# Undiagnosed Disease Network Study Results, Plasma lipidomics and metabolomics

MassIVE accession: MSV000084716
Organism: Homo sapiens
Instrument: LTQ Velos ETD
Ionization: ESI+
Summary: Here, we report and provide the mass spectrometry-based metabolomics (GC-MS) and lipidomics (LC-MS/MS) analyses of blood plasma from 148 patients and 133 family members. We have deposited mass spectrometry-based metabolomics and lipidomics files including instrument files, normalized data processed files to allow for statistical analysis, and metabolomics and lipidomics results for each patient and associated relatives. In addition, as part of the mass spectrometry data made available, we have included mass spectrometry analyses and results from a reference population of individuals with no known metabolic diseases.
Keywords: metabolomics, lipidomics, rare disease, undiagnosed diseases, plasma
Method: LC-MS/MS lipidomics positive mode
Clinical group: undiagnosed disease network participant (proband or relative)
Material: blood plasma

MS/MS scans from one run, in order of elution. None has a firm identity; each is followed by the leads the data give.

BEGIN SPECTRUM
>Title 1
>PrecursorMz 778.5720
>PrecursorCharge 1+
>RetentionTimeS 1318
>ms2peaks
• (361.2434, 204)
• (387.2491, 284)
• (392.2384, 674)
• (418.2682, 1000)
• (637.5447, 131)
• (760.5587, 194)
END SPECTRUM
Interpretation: Tentative composition C45H81NO7P+. A better scan would help confirm this.

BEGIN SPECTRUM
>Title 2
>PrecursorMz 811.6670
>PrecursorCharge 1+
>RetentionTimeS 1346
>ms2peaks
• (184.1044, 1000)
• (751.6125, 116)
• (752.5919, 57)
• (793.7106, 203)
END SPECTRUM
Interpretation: Composition C47H92N2O6P+; not identified further. A better scan would help confirm this. Some main peaks are unassigned, so the spectrum may be mixed.

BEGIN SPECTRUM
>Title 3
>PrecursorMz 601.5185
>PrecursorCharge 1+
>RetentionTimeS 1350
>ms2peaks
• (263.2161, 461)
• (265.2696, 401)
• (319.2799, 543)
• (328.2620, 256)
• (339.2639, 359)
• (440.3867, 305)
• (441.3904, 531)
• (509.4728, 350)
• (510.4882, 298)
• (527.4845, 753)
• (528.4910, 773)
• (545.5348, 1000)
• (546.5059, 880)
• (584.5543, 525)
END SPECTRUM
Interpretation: Tentative composition C39H69O4+. A better scan would help confirm this.

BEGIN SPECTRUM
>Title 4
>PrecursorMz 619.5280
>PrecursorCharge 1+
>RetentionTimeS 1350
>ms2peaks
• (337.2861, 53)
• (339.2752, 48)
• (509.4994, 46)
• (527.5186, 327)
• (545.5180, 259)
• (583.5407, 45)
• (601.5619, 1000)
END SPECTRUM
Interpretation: Likely inorganic or metal-containing ion. (p = 0.80)

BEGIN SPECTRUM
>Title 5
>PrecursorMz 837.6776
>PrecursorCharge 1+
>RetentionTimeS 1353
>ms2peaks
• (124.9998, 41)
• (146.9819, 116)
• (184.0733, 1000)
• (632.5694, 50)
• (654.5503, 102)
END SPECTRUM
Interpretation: Probably SM 44:4;O2, C49H93N2O6P, as [M+H]+. (p = 0.77).
Annotated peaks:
184.0733 = C5H15NO4P+
124.9998 = C2H6O4P+

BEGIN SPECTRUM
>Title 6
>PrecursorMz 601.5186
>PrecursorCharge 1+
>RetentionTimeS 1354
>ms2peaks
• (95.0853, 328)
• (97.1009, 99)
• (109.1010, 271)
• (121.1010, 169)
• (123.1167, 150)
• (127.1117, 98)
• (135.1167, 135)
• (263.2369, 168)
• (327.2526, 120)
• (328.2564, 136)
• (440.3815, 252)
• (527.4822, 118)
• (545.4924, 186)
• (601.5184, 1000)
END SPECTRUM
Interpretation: Ion C39H69O4+, likely [M+H-H2O]+ of C39H70O5; structure open. (p = 0.83).
Annotated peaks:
601.5184 = precursor
545.4924 = C36H65O3+
527.4822 = C36H63O2+
327.2526 = C19H35O4+
263.2369 = C18H31O+
135.1167 = C10H15+
127.1117 = C8H15O+
123.1167 = C9H15+
121.1010 = C9H13+
109.1010 = C8H13+
97.1009 = C7H13+
95.0853 = C7H11+

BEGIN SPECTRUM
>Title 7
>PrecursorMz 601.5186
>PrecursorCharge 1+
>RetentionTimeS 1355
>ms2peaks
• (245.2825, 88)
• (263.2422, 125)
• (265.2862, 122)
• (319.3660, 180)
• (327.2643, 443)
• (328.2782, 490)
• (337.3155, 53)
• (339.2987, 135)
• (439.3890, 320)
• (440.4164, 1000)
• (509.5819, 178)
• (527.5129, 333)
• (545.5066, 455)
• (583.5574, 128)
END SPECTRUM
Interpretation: Tentative composition C39H69O4+. A better scan would help confirm this. Some main peaks are unassigned, so the spectrum may be mixed.

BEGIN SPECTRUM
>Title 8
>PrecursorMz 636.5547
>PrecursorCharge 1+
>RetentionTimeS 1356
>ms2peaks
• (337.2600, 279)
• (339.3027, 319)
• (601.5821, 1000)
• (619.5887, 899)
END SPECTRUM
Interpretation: Tentative composition C39H74NO5+. A better scan would help confirm this. Some main peaks are unassigned, so the spectrum may be mixed.

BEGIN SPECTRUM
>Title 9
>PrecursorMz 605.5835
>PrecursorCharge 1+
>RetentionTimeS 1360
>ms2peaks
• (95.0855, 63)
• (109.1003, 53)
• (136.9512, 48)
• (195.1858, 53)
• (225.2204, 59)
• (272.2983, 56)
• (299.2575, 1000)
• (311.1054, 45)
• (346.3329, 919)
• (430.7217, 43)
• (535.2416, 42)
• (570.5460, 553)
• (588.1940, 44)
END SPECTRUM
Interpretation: Precursor loses H2O + NH3 to 570.5460. Low-mass fragments fit 109.1003 C8H13+, 95.0855 C7H11+.

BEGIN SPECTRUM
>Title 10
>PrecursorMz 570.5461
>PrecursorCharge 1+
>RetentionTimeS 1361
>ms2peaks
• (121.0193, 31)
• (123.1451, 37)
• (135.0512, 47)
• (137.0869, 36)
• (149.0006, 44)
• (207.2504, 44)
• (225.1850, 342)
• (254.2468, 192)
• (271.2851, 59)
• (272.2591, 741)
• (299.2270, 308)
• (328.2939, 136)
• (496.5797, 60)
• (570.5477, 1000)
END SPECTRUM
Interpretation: Tentative composition C35H72NO4+. A better scan would help confirm this. (p = 0.76).
Annotated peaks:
570.5477 = precursor
272.2591 = C16H34NO2+
254.2468 = C16H32NO+
225.1850 = C14H25O2+

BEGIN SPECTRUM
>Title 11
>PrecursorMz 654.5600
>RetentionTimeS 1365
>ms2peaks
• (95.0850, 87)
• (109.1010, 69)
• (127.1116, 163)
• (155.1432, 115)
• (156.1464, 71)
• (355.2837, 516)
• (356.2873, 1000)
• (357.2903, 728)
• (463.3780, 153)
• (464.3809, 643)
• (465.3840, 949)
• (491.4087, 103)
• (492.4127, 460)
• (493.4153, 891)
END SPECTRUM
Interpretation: Low-mass fragments fit 155.1432 C10H19O+, 127.1116 C8H15O+, 109.1010 C8H13+, 95.0850 C7H11+.

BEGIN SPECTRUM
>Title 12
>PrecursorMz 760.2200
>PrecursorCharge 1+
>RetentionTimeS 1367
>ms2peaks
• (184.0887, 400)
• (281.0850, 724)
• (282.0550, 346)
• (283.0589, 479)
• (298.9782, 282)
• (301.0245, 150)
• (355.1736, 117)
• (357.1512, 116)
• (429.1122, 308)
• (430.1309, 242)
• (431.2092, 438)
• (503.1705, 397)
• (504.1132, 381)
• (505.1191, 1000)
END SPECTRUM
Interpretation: Likely siloxane background ion. A better scan would help confirm this. (p = 0.93)

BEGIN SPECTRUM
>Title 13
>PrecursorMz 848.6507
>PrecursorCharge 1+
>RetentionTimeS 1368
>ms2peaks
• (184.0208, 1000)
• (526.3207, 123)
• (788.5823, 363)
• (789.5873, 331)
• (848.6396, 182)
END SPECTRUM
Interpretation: Tentative composition C50H91NO7P+. A better scan would help confirm this. Some main peaks are unassigned, so the spectrum may be mixed.

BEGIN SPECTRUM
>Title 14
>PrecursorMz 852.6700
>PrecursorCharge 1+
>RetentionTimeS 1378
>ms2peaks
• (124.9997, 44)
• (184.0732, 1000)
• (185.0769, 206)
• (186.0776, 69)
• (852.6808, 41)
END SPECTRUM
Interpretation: A weak lead: PC O-42:5, C50H92NO7P, [M+H]+. What was isolated is the M+2 isotope of that ion. (p = 0.69)

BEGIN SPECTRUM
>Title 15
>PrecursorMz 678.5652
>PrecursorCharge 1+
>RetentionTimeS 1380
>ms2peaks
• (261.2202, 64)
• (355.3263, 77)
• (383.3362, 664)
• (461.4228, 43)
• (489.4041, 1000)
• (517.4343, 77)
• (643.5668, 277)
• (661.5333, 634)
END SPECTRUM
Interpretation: Composition C41H76NO6+; not identified further. A better scan would help confirm this.

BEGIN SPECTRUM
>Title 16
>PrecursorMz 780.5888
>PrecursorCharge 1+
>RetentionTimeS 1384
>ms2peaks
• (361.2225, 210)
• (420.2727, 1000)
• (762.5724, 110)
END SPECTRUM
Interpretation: Tentative composition C45H83NO7P+. A better scan would help confirm this.

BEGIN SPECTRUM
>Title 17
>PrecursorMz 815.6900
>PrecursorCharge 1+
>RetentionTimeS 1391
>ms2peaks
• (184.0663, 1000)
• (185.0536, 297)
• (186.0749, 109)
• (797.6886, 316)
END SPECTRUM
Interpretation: Tentative composition C47H94N2O6P+. What was isolated is the M+2 isotope of that ion.

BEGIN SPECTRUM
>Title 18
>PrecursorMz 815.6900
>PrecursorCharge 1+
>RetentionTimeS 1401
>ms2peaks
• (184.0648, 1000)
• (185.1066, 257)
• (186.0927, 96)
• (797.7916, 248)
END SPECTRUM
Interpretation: A weak lead: SM 42:2;O2, C47H93N2O6P, [M+H]+. What was isolated is the M+2 isotope of that ion. (p = 0.58)

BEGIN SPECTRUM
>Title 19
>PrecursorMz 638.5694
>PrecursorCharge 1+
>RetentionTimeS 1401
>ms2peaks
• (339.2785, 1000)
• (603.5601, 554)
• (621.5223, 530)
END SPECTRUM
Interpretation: Tentative composition C39H76NO5+. A better scan would help confirm this.

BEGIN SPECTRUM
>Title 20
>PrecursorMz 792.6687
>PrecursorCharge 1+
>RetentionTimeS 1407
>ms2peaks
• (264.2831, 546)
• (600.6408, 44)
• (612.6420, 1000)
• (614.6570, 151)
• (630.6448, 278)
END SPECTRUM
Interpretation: A weak lead: HexCer 42:2;O2, C48H91NO8, [M+H-H2O]+. A better scan would help confirm this. (p = 0.69).
Annotated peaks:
614.6570 = C43H84N+
612.6420 = C43H82N+
600.6408 = C42H82N+

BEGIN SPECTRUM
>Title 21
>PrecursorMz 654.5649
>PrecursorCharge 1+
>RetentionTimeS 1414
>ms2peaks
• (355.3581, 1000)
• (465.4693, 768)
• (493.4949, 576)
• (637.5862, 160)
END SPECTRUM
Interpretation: Tentative composition C39H76NO6+. (p = 0.55).
Annotated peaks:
493.4949 = C33H65O2+
355.3581 = C23H47O2+

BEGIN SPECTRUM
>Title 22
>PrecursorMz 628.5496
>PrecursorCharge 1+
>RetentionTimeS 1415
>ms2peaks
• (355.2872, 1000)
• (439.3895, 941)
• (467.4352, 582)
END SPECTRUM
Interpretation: Tentative composition C37H74NO6+.

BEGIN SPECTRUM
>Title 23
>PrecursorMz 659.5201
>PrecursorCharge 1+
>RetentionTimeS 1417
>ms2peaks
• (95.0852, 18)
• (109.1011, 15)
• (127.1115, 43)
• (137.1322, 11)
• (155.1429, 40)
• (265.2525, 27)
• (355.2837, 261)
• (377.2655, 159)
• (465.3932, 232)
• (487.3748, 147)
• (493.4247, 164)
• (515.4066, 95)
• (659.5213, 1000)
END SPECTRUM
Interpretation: Tentative composition C39H72NaO6+.
Annotated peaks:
659.5213 = precursor
515.4066 = C31H56NaO4+
493.4247 = C31H57O4+
487.3748 = C29H52NaO4+
377.2655 = C21H38NaO4+
355.2837 = C21H39O4+
265.2525 = C18H33O+
155.1429 = C10H19O+
137.1322 = C10H17+
127.1115 = C8H15O+
109.1011 = C8H13+
95.0852 = C7H11+

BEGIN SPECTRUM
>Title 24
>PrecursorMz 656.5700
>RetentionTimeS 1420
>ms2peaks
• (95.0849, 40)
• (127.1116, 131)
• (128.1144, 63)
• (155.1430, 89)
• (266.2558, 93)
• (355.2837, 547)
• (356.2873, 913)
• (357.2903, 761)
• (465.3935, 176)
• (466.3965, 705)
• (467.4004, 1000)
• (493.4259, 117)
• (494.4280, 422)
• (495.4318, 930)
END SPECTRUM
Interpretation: Low-mass fragments fit 155.1430 C10H19O+, 127.1116 C8H15O+.

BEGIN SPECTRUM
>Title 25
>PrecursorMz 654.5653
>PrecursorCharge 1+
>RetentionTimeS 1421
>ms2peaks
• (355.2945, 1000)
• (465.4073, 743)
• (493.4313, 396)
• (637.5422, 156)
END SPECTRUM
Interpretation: Composition C39H76NO6+; not identified further. A better scan would help confirm this. Some main peaks are unassigned, so the spectrum may be mixed.

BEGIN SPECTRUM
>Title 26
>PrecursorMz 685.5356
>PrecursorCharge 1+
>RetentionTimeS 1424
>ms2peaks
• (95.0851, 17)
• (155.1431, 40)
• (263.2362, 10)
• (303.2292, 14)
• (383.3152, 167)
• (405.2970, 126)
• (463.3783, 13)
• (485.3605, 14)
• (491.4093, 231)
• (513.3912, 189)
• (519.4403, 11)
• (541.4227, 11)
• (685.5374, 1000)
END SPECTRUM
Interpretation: Tentative composition C41H74NaO6+.
Annotated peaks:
685.5374 = precursor
541.4227 = C33H58NaO4+
513.3912 = C31H54NaO4+
491.4093 = C31H55O4+
485.3605 = C29H50NaO4+
463.3783 = C29H51O4+
405.2970 = C23H42NaO4+
383.3152 = C23H43O4+
303.2292 = C18H32NaO2+
263.2362 = C18H31O+
155.1431 = C10H19O+
95.0851 = C7H11+

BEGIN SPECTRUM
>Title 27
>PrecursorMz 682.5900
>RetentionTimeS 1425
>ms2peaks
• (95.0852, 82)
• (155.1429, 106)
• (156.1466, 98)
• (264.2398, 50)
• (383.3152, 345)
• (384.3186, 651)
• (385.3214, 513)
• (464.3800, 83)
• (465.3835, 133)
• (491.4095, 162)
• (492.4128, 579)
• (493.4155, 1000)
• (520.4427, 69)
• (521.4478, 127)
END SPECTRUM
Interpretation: Low-mass fragments fit 155.1429 C10H19O+, 95.0852 C7H11+.

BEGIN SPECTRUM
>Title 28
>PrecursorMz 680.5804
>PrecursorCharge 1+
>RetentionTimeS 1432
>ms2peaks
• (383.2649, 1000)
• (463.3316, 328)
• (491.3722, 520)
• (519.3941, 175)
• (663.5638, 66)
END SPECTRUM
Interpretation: Composition C41H78NO6+; not identified further. A better scan would help confirm this. Some main peaks are unassigned, so the spectrum may be mixed.

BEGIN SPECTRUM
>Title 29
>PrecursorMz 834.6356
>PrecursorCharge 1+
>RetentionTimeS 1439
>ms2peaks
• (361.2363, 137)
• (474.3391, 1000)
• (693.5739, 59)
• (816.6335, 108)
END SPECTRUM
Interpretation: Tentative composition C49H89NO7P+.
